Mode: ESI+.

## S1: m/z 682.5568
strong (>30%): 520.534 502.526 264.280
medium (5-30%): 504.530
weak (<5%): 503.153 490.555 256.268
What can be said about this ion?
Likely inorganic or metal-containing ion. Estimated probability 0.80. Elutes at 2305 s.

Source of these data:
Sample origin: Homo sapiens
MS platform: LTQ Orbitrap Velos
Preparation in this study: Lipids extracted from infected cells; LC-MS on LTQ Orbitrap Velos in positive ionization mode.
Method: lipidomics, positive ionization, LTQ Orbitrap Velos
Material: cells
Treatment: icSARS-CoV infection
Dose: MOI 5
Time: 48 h post-infection
Strain: 2B4
Data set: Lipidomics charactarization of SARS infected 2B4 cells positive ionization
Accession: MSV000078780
